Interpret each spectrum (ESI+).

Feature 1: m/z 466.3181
59.0609; 195 | 60.0448; 999 "C2H6NO+" | 95.0856; 124 "C7H11+" | 133.1016; 141 "C10H13+" | 145.1016; 118 "C11H13+" | 147.1173; 132 "C11H15+" | 159.1169; 339 "C12H15+" | 161.1328; 139 "C12H17+" | 173.1328; 121 "C13H17+" | 337.2518; 181 "C24H33O+" | 353.2477; 269 "C24H33O2+" | 355.2632; 936 "C24H35O2+" | 371.2583; 327 "C24H35O3+" | 373.2738; 483 "C24H37O3+"
Result: [M+H]+ of C26H43NO6; a weak lead is glycohyocholic acid, CC(CCC(=O)NCC(=O)O)C1CCC2C3C(O)C(O)C4CC(O)CCC4(C)C3CCC12C or something close to it. A better scan would help confirm this. Confidence 0.58. RT = 4.1 min.
Ranked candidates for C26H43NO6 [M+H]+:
glycohyocholic acid, CC(CCC(=O)NCC(=O)O)C1CCC2C3C(O)C(O)C4CC(O)CCC4(C)C3CCC12C, p=5%
CC(CCC(=O)NCC(=O)O)C1CCC2C3CC(O)C4(O)CC(O)CCC4(C)C3CCC12C, p=4%
CC(CCC(=O)NCC(=O)O)C1CCC2C3(O)CCC4CC(O)CCC4(C)C3CC(O)C12C, p=4%
other, p=87%

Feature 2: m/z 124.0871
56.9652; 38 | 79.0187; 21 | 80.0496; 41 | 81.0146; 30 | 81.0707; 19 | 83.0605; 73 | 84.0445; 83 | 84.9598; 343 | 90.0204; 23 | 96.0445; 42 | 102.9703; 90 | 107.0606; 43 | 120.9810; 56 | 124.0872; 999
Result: Tentative composition C6H10N3+. The call may need more than this one scan. RT = 4.2 min

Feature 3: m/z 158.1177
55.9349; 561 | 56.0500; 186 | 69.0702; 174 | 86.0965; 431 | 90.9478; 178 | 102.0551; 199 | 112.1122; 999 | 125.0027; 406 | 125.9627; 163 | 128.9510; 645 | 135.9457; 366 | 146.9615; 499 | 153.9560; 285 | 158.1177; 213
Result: Likely formula C8H15NO2 ([M+H]+, ion C8H16NO2+). Much of the strong signal is not assigned to this ion. RT = 4.2 min

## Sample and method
Sample origin: Mus musculus
Acquired on: Q-Exactive
Study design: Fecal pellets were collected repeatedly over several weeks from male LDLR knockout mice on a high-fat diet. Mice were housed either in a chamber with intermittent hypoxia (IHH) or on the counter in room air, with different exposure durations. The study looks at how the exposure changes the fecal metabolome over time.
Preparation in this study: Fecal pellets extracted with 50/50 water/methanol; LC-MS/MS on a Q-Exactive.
Extract: 50/50 water/methanol
Latitude and longitude as deposited: 32.84 N, 117.26 W
Material: feces
Time: collection 13
Genotype: LDLR knockout
Setting: On counter
Cage: 4
Medium: high-fat diet
Treatment: room air control
Dose: 8 weeks
Title: Mouse Fecal Metabolites
MassIVE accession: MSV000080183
